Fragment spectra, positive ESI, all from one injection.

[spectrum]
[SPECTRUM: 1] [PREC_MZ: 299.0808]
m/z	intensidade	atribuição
255.0951	999	C15H15N2S+ (loss of CO2)
299.0848	751	precursor
213.0480	441	C12H9N2S+ (loss of C4H6O2)
214.0547	200
211.1230	193	C14H15N2+ (loss of C2O2S)
256.0983	154
173.0293	108
222.1150	98
130.0643	96	C9H8N+ (loss of C7H7NO2S)
155.0599	94	C10H7N2+ (loss of C6H8O2S)
240.0350	78
227.0641	65	C13H11N2S+ (loss of C3H4O2)
221.1071	58	C15H13N2+ (loss of CH2O2S)
223.1217	50	C15H15N2+ (loss of CO2S)
ID: Best ion formula, uncertain: C16H15N2O2S+. (p = 0.72). Elutes at 278 s.

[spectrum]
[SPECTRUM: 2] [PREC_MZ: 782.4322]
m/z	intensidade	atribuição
555.3135	999
556.3161	276
782.4376	133	precursor
200.1393	112	C9H18N3O2+
308.1970	103
228.1343	79
248.1242	72
458.2610	62
409.2447	54
557.3188	42
ID: Tentatively CCC(C)C(NC(=O)C(N)CC(N)=O)C(=O)N1CCCC1C(=O)N1CCCC1C(=O)NC(CC(C)C)C(=O)NC(C(=O)NC(CCC(N)=O)C(=O)O)C(C)O or a related isomer (C35H59N9O11, [M+H]+). Class: Polypeptides. (p = 0.52). Elutes at 279 s.
Structure candidates for C35H59N9O11 [M+H]+, most likely first: 0.26 CCC(C)C(NC(=O)C(N)CC(N)=O)C(=O)N1CCCC1C(=O)N1CCCC1C(=O)NC(CC(C)C)C(=O)NC(C(=O)NC(CCC(N)=O)C(=O)O)C(C)O | 0.74 other

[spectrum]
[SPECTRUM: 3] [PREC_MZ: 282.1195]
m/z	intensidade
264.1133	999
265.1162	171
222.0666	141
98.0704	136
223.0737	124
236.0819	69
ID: Likely calcium adduct ion: CaC13H24NOS+. (p = 0.78). Elutes at 280 s.

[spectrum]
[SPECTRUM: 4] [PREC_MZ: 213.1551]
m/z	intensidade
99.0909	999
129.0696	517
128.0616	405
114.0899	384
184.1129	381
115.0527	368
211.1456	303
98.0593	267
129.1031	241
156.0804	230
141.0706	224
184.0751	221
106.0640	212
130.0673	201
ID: No formula scored well. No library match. Elutes at 281 s.

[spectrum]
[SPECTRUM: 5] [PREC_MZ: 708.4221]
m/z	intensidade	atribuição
496.3128	999
213.1235	939	C10H17N2O3+
397.2448	697
298.1761	511
708.4280	306	precursor
497.3161	239
197.1284	200	C10H17N2O2+
199.1079	179	C9H15N2O3+
296.1972	160
398.2480	145
369.2493	113
468.3185	111
214.1265	102
312.1926	102
ID: [M+H]+ of C34H57N7O9; probably CC(C)C(NC(=O)C(NC(=O)C1CCCN1C(=O)C(N)C(C)O)C(C)C)C(=O)NC(C(=O)N1CCCC1C(=O)N1CCCC1C(=O)O)C(C)C or a near isomer. Class: Polypeptides. (p = 0.78). Elutes at 285 s.
Structure candidates for C34H57N7O9 [M+H]+, most likely first: 0.78 CC(C)C(NC(=O)C(NC(=O)C1CCCN1C(=O)C(N)C(C)O)C(C)C)C(=O)NC(C(=O)N1CCCC1C(=O)N1CCCC1C(=O)O)C(C)C | 0.22 other

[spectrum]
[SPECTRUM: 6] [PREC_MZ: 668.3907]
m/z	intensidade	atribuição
555.3137	999
668.3966	817	precursor
211.1441	661	C11H19N2O2+
183.1489	473	C10H19N2O+
308.1966	264
556.3149	264
229.1545	254	C11H21N2O3+
458.2609	238
248.1241	221
553.3347	202
126.0544	148	C6H8NO2+
440.2505	116	C20H34N5O6+
409.2448	104
312.1920	102
ID: Tentatively CCC(C)C(N)C(=O)N1CCCC1C(=O)N1CCCC1C(=O)NC(CC(C)C)C(=O)NC(C(=O)NC(CCC(N)=O)C(=O)O)C(C)O or a related isomer (C31H53N7O9, [M+H]+). Class: Polypeptides. (p = 0.52). Elutes at 286 s.
Structure candidates for C31H53N7O9 [M+H]+, most likely first: 0.37 CCC(C)C(N)C(=O)N1CCCC1C(=O)N1CCCC1C(=O)NC(CC(C)C)C(=O)NC(C(=O)NC(CCC(N)=O)C(=O)O)C(C)O | 0.03 CCC(C)C(N)C(=O)N1CCCC1C(=O)N1CCCC1C(=O)NC(C(=O)NC(C(=O)NC(CCC(N)=O)C(=O)O)C(C)O)C(C)CC (in silico) | 0.60 other

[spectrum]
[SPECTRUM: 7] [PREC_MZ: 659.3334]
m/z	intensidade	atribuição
245.1134	999
489.2341	266
217.1336	201	C13H17N2O+
246.1169	106
268.1657	101
659.3390	77	precursor
490.2368	64
428.2585	62
415.2337	56
387.2391	45
392.1819	42
ID: [M+H]+ of C32H46N6O9; probably CC(NC(=O)C(N)C(C)C)C(=O)N1CCCC1C(=O)NC(Cc1ccccc1)C(=O)N1CCCC1C(=O)NC(CCC(=O)O)C(=O)O or a near isomer. Class: Carboxylic acids and derivatives. (p = 0.80). Elutes at 288 s.
Structure candidates for C32H46N6O9 [M+H]+, most likely first: 0.80 CC(NC(=O)C(N)C(C)C)C(=O)N1CCCC1C(=O)NC(Cc1ccccc1)C(=O)N1CCCC1C(=O)NC(CCC(=O)O)C(=O)O | 0.20 other

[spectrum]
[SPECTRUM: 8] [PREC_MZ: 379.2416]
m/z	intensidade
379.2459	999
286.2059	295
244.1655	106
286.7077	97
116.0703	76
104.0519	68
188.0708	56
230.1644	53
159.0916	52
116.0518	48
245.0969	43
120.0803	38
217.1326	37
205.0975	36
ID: Low-mass fragments fit 116.0703 C5H10NO2+. No formula scored well. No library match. Elutes at 291 s.

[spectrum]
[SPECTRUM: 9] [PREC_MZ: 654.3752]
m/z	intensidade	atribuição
427.2551	999
428.2584	199
330.2025	123
200.1394	117	C9H18N3O2+
211.1440	88	C11H19N2O2+
183.1494	73	C10H19N2O+
308.1966	63
228.1343	61
ID: Tentatively CCC(C)C(NC(=O)C(N)CC(N)=O)C(=O)N1CCCC1C(=O)N1CCCC1C(=O)NC(CC(C)C)C(=O)NC(C(=O)O)C(C)O or a related isomer (C30H51N7O9, [M+H]+). Class: Polypeptides. (p = 0.52). Elutes at 295 s.
Structure candidates for C30H51N7O9 [M+H]+, most likely first: 0.37 CCC(C)C(NC(=O)C(N)CC(N)=O)C(=O)N1CCCC1C(=O)N1CCCC1C(=O)NC(CC(C)C)C(=O)NC(C(=O)O)C(C)O | 0.06 CC(C)CC(NC(=O)C1CCCN1C(=O)C1CCCN1C(=O)C(CC(C)C)NC(=O)C(N)CC(N)=O)C(=O)NC(C(=O)O)C(C)O | 0.57 other

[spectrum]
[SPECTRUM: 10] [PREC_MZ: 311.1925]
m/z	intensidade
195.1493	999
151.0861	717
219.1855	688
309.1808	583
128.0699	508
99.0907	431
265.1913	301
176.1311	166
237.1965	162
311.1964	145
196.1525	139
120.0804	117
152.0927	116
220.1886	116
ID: Low-mass fragments fit 99.0907 C5H11N2+. Candidate ion formulas, none certain: C16H27N2O4+, score 0.17. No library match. Elutes at 296 s.

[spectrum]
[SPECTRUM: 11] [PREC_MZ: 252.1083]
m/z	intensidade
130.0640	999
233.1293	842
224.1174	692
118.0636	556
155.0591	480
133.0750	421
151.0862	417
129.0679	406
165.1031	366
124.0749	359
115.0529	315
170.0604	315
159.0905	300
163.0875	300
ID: No formula scored well. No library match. Elutes at 297 s.

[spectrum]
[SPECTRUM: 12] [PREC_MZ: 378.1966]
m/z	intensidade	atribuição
229.1546	999
212.1029	950	C9H14N3O3+ (loss of C10H14O2)
116.0699	464	C5H10NO2+
203.0668	278
173.1288	272	C8H17N2O2+
167.0818	269	C8H11N2O2+
244.1294	235
184.1079	234	C8H14N3O2+ (loss of C11H14O3)
120.0794	200
175.0719	198	C6H11N2O4+
157.0607	194	C6H9N2O3+
316.1512	177	C18H22NO4+ (loss of CH6N2O)
201.1230	152	C9H17N2O3+ (loss of C10H11NO2)
128.0704	149	C6H10NO2+
ID: Best ion formula, uncertain: C19H28N3O5+. This scan alone may not settle the call. (p = 0.69). Elutes at 301 s.

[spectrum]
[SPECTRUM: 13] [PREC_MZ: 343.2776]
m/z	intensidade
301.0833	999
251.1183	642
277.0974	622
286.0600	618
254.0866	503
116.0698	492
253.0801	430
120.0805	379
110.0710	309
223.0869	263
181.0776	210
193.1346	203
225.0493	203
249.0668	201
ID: Best ion formula, uncertain: C16H35N6O2+. This scan alone may not settle the call. Some main peaks are unassigned, so the spectrum may be mixed. Elutes at 301 s.

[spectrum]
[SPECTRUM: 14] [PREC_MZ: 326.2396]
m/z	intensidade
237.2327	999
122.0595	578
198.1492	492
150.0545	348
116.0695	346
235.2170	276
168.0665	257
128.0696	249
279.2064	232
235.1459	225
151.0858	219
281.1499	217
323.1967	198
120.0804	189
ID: Low-mass fragments fit 116.0695 C5H10NO2+. Candidate ion formulas, none certain: C17H32N3O3+, score 0.09. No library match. Elutes at 302 s.

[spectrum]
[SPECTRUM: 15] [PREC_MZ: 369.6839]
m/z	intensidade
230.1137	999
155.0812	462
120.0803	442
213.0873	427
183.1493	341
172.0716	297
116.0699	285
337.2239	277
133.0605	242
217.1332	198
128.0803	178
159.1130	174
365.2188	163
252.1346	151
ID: Low-mass fragments fit 116.0699 C5H10NO2+. No formula scored well. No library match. Elutes at 302 s.

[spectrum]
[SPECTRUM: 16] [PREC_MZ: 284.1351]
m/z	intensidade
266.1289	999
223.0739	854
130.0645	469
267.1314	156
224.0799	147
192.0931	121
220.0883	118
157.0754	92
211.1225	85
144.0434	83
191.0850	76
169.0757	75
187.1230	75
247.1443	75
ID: Likely calcium adduct ion: CaC10H25N2O3Na+. (p = 0.51). Elutes at 303 s.

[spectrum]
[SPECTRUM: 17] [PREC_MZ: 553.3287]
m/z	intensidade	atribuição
326.2072	999
229.1545	422	C11H21N2O3+
200.1393	178	C9H18N3O2+
327.2105	166
228.1341	65	C10H18N3O3+
230.1577	50
ID: Tentatively CCC(C)C(NC(=O)C(N)CC(N)=O)C(=O)N1CCCC1C(=O)N1CCCC1C(=O)NC(CC(C)C)C(=O)O or a related isomer (C26H44N6O7, [M+H]+). Class: Polypeptides. (p = 0.52). Elutes at 303 s.
Structure candidates for C26H44N6O7 [M+H]+, most likely first: 0.30 CCC(C)C(NC(=O)C(N)CC(N)=O)C(=O)N1CCCC1C(=O)N1CCCC1C(=O)NC(CC(C)C)C(=O)O | 0.10 CCC(C)C(NC(=O)C1CCCN1C(=O)C1CCCN1C(=O)C(NC(=O)C(N)CC(N)=O)C(C)CC)C(=O)O (in silico) | 0.60 other

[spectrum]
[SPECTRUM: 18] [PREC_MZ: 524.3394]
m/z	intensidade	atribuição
197.1285	999	C10H17N2O2+
169.1336	932	C9H17N2O+
312.1920	505	C15H26N3O4+
116.0698	455	C5H10NO2+
213.1596	276	C11H21N2O2+
310.2128	251	C16H28N3O3+
185.1646	243	C10H21N2O+
215.1391	217	C10H19N2O3+
136.0751	178	C8H10NO+
120.0800	149
261.1235	126
217.1337	118	C13H17N2O+
409.2812	111
198.1316	104
ID: Tentatively CC(C)CC(NC(=O)C(N)C(C)C)C(=O)N1CCCC1C(=O)NC(C(=O)N1CCCC1C(=O)O)C(C)C or a related isomer (C26H45N5O6, [M+H]+). Class: Polypeptides. (p = 0.52). Elutes at 304 s.
Structure candidates for C26H45N5O6 [M+H]+, most likely first: 0.42 CC(C)CC(NC(=O)C(N)C(C)C)C(=O)N1CCCC1C(=O)NC(C(=O)N1CCCC1C(=O)O)C(C)C | 0.05 CCC(C)C(NC(=O)C(N)C(C)C)C(=O)N1CCCC1C(=O)NC(C(=O)N1CCCC1C(=O)O)C(C)C (in silico) | 0.53 other

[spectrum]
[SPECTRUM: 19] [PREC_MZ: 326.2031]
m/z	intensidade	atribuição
237.2326	999
198.1486	458	C11H20NO2+ (loss of C5H8N2O2)
168.1020	206	C9H14NO2+ (loss of C7H14N2O2)
263.1171	179
238.2363	155
116.0699	144	C5H10NO2+
299.1602	144
229.1546	143	C11H21N2O3+ (loss of C5H7NO)
122.0588	140	C7H8NO+
281.1489	140	C14H21N2O4+ (loss of C2H7N)
152.1308	139
96.0802	130	C6H10N+
120.0799	119
207.1499	118	C12H19N2O+ (loss of C4H9NO3)
ID: Best ion formula, uncertain: C16H28N3O4+. This scan alone may not settle the call. (p = 0.73). Elutes at 305 s.

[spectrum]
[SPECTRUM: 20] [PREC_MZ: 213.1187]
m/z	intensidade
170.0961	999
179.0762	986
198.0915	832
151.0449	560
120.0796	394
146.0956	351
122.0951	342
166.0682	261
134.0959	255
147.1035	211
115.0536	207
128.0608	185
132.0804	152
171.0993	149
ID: No formula scored well. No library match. Elutes at 307 s.

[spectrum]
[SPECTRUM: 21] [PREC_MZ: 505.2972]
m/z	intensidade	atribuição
229.1547	999
213.1233	331	C10H17N2O3+
136.0750	206	C8H10NO+
230.1579	100
249.1596	100
116.0703	64	C5H10NO2+
183.1485	46	C10H19N2O+
ID: Tentatively CCC(C)C(NC(=O)C1CCCN1C(=O)C(NC(=O)C(N)Cc1ccc(O)cc1)C(C)CC)C(=O)O or a related isomer (C26H40N4O6, [M+H]+). (p = 0.52). Elutes at 311 s.
Structure candidates for C26H40N4O6 [M+H]+, most likely first: 0.38 CCC(C)C(NC(=O)C1CCCN1C(=O)C(NC(=O)C(N)Cc1ccc(O)cc1)C(C)CC)C(=O)O | 0.03 CCC(C)C(NC(=O)C1CCCN1C(=O)C(CC(C)C)NC(=O)C(N)Cc1ccc(O)cc1)C(=O)O (in silico) | 0.03 CCC(C)C(NC(=O)C(N)Cc1ccc(O)cc1)C(=O)N1CCCC1C(=O)NC(CC(C)C)C(=O)O (in silico) | 0.56 other

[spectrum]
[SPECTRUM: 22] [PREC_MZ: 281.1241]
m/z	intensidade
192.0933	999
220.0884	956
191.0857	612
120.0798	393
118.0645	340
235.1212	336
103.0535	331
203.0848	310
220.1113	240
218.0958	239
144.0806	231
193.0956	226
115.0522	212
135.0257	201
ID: Mass differences fit CH2O2 to 235.1212. Candidate ion formulas, none certain: C17H17N2O2+, score 0.44. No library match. Elutes at 312 s.

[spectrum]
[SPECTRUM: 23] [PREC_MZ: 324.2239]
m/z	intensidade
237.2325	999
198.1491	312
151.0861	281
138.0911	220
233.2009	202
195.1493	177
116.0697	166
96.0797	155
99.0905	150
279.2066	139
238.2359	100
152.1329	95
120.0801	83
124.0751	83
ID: Low-mass fragments fit 116.0697 C5H10NO2+, 99.0905 C5H11N2+. Candidate ion formulas, none certain: C17H30N3O3+, score 0.10. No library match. Elutes at 313 s.

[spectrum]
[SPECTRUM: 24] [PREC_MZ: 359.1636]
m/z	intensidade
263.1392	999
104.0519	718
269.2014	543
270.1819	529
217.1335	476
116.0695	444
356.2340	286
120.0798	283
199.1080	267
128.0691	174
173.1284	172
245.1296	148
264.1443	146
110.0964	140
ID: Low-mass fragments fit 116.0695 C5H10NO2+, 110.0964 C7H12N+. No formula scored well. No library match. Elutes at 317 s.

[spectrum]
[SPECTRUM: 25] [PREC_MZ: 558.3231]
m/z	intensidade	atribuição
360.1918	999	C19H26N3O4+ (loss of C10H18N2O2)
263.1390	480
361.1951	206
264.1422	67
171.1492	49	C9H19N2O+
126.0544	42	C6H8NO2+
ID: [M+H]+ of C29H43N5O6; probably CC(C)C(N)C(=O)NC(C(=O)N1CCCC1C(=O)N1CCCC1C(=O)NC(Cc1ccccc1)C(=O)O)C(C)C or a near isomer. Class: Polypeptides. (p = 0.79). Elutes at 320 s.
Structure candidates for C29H43N5O6 [M+H]+, most likely first: 0.79 CC(C)C(N)C(=O)NC(C(=O)N1CCCC1C(=O)N1CCCC1C(=O)NC(Cc1ccccc1)C(=O)O)C(C)C | 0.21 other

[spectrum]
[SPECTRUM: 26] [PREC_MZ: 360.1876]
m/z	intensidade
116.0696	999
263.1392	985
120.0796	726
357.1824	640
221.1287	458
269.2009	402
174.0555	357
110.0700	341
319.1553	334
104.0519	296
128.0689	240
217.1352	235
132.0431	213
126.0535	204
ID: Low-mass fragments fit 116.0696 C5H10NO2+. No formula scored well. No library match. Elutes at 320 s.

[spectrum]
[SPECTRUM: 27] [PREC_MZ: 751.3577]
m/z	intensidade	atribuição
751.3641	999	precursor
489.2344	774
263.1390	748
261.1235	491
326.1712	410
233.1284	315
197.1282	280	C10H17N2O2+
169.1335	255	C9H17N2O+
166.0862	244	C9H12NO2+
360.1919	235
136.0752	229	C8H10NO+
490.2375	202
461.2397	127
392.1807	123
ID: [M+H]+ of C38H50N6O10; probably CC(C)C(NC(=O)C1CCCN1C(=O)C(N)Cc1ccc(O)cc1)C(=O)NC(CCC(=O)O)C(=O)N1CCCC1C(=O)NC(Cc1ccccc1)C(=O)O or a near isomer. Class: Carboxylic acids and derivatives. (p = 0.78). Elutes at 321 s.
Structure candidates for C38H50N6O10 [M+H]+, most likely first: 0.78 CC(C)C(NC(=O)C1CCCN1C(=O)C(N)Cc1ccc(O)cc1)C(=O)NC(CCC(=O)O)C(=O)N1CCCC1C(=O)NC(Cc1ccccc1)C(=O)O | 0.22 other

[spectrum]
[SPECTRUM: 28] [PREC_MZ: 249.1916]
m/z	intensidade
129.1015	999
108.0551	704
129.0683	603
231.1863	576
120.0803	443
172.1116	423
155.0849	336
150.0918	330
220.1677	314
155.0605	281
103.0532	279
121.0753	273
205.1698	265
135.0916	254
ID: Candidate ion formulas, none certain: C15H25N2O+, score 0.22. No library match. Elutes at 323 s.

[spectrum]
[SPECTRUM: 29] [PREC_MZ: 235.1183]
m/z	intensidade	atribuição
157.0759	999	C10H9N2+ (loss of C6H6)
118.0643	733	C8H8N+ (loss of C8H7N)
103.0532	350	C8H7+ (loss of C8H8N2)
117.0568	250
120.0798	149
130.0648	124	C9H8N+ (loss of C7H7N)
158.0799	106
119.0683	67
104.0505	60	C7H6N+ (loss of C9H9N)
ID: Best ion formula, uncertain: C16H15N2+. (p = 0.72). Elutes at 326 s.

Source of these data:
Species: Photorhabdus or Xenorhabdus
MS platform: impact
Preparation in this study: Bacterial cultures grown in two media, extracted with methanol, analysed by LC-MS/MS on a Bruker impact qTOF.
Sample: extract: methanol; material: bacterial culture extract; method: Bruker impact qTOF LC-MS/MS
Title: PhotoXeno Thai screen
Accession: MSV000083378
